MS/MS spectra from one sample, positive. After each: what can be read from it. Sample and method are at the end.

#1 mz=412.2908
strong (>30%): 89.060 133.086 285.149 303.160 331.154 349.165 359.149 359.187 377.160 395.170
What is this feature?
Ion formula probably C19H42NO8+. This spectrum alone may not be enough to confirm it. Much of the strong signal is not assigned to this ion. RT 6.5 min.

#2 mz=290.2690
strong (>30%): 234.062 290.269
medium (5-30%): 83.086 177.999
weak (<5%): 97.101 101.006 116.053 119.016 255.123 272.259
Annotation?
Ion formula probably C16H36NO3+. This scan alone may not settle the call. RT 5.5 min.

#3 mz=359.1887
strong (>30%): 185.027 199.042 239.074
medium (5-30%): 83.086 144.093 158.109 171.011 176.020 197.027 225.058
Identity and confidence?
Likely iron adduct ion: FeC17H35O4+. RT 6.2 min.

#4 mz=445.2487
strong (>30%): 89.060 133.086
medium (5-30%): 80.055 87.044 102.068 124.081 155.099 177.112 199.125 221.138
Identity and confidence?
Ion formula probably C18H38NO11+. What was isolated is the M+1 isotope of that ion. RT 5.3 min.

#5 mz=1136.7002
strong (>30%): 87.044 [C4H7O2+] 89.060 [C4H9O2+] 133.086 [C6H13O3+]
medium (5-30%): 131.070 [C6H11O3+] 177.112 [C8H17O4+]
weak (<5%): 113.060 117.091 175.097
What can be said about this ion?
[M+NH4]+ of C50H102O26; best candidate, uncertain: OCCOCCOCCOCCOCCOCCOCCOCCOCCOCCOCCOCCOCCOCCOCCOCCOCCOCCOCCOCCOCCOCCOCCOCCOCCO. RT 5.8 min.
Candidates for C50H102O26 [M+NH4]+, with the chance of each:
  OCCOCCOCCOCCOCCOCCOCCOCCOCCOCCOCCOCCOCCOCCOCCOCCOCCOCCOCCOCCOCCOCCOCCOCCOCCO 67%
  something else 33%

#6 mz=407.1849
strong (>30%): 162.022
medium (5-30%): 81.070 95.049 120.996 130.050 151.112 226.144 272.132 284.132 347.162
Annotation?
Tentative formulas, best first: C17H31N2O7S+ 0.55. Assuming C17H31N2O7S+: fragments: 284.132 C14H22NO3S+, 272.132 C13H22NO3S+, 226.144 C12H20NO3+, 162.022 C5H8NO3S+, 151.112 C10H15O+, 130.050 C5H8NO3+, 120.996 C3H5O3S+, 95.049 C6H7O+, 81.070 C6H9+. RT 6.7 min.

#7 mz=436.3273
strong (>30%): 274.274 [C16H36NO2+]
medium (5-30%): 103.039 [C4H7O3+] 240.269 [C16H34N+] 256.264 [C16H34NO+] 258.279 [C16H36NO+] 436.327 [C22H46NO7+ precursor]
weak (<5%): 87.044 89.060 101.060 [C5H9O2+] 401.152
What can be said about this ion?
Ion C22H46NO7+, likely [M+H]+ of C22H45NO7; structure open. RT 6.4 min.

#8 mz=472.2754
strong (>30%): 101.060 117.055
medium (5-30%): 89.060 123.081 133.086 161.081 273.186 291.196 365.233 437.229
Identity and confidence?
Tentative formulas, best first: C20H42NO11+ 0.40. By mass alone: 161.081 C7H13O4+, 133.086 C6H13O3+, 123.081 C8H11O+, 117.055 C5H9O3+, 101.060 C5H9O2+, 89.060 C4H9O2+. RT 6.2 min.

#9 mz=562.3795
strong (>30%): 87.044 [C4H7O2+] 89.060 [C4H9O2+] 103.039 [C4H7O3+] 133.086 [C6H13O3+]
medium (5-30%): 80.055 102.068 103.075 [C5H11O2+] 131.070 [C6H11O3+] 177.112 [C8H17O4+] 221.139 [C10H21O5+]
What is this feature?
Ion C25H56NO12+, likely [M+NH4]+ of C25H52O12; structure open. Class: Organooxygen compounds. This scan alone may not settle the call. RT 5.8 min.
Candidates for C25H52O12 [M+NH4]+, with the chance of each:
  CCCOCCOCCOCCOCCOCCOCCOCCOCCOCCOCCOCCO 30%
  CC(C)OCCOCCOCCOCCOCCOCCOCCOCCOCCOCCOCCO 21%
  something else 49%

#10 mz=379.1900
strong (>30%): 81.070 [C6H9+] 89.060 [C4H9O2+] 90.055 [C3H8NO2+] 151.112 [C10H15O+] 240.160 [C13H22NO3+] 242.175 [C13H24NO3+] 272.132 [C13H22NO3S+] 361.178
medium (5-30%): 244.137 [C12H22NO2S+] 344.151
Annotation?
Ion formula probably C16H31N2O6S+. RT 6.2 min.

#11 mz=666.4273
strong (>30%): 89.060 [C4H9O2+] 133.086 [C6H13O3+]
medium (5-30%): 87.044 [C4H7O2+] 131.070 [C6H11O3+] 177.112 [C8H17O4+]
weak (<5%): 103.075 117.091 175.097
Which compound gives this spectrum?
Ion C29H64NO15+, likely [M+NH4]+ of C29H60O15; structure open. Class: Organooxygen compounds. RT 5.1 min.
Candidates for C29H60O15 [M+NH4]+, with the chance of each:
  COCCOCCOCCOCCOCCOCCOCCOCCOCCOCCOCCOCCOCCOCCO 16%
  OCCOCCOCCOCCOCCOCCOCCCOCCOCCOCCOCCOCCOCCOCCO (in silico) 6%
  something else 78%

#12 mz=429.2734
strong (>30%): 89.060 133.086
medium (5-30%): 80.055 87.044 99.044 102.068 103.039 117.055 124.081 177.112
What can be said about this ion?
By mass alone: 133.086 C6H13O3+, 117.055 C5H9O3+, 103.039 C4H7O3+, 99.044 C5H7O2+, 89.060 C4H9O2+, 87.044 C4H7O2+. RT 6.0 min.

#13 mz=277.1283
strong (>30%): 87.044 [C4H7O2+]
medium (5-30%): 101.060 [C5H9O2+] 105.055 [C4H9O3+] 107.086 [C8H11+] 119.086 [C9H11+] 155.071 [C8H11O3+] 217.122 231.138 245.120 259.132
Best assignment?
Ion C12H21O7+, likely [M+H]+ of C12H20O7; structure open. RT 6.3 min.
Candidates, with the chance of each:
  3R-[3R-(3R-Hydroxybutyryloxy)-butyryloxy)buteric acid, CC(O)CC(=O)OC(C)CC(=O)OC(C)CC(=O)O as [M+H]+ 43%
  CC(O)CC(=O)OCC(O)C(O)COC(=O)CC(C)O as [M+H-H2O]+ 4%
  something else 53%

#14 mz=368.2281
strong (>30%): 103.039 [C4H7O3+]
medium (5-30%): 87.044 [C4H7O2+] 147.065 [C6H11O4+] 169.122 [C10H17O2+] 287.165 315.160 333.133 333.171 351.144 351.182
Annotation?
Ion C16H34NO8+, likely [M+NH4]+ of C16H30O8; structure open. RT 6.6 min.

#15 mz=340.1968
strong (>30%): 101.060 [C5H9O2+] 117.055 [C5H9O3+] 131.070 [C6H11O3+]
medium (5-30%): 103.075 [C5H11O2+] 259.133 277.143 287.128 305.138 305.174 323.149
Annotation?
Ion C14H30NO8+, likely [M+NH4]+ of C14H26O8; structure open. RT 5.7 min.

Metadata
Source given for the study: environmental samples
MS platform: Q Exactive
Study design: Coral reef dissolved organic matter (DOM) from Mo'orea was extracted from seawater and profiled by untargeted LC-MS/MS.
Setting: coral reef, Mo'orea
Material: seawater DOM (PPL extract)
Method: Q Exactive LC-MS/MS, PPL extract
Project: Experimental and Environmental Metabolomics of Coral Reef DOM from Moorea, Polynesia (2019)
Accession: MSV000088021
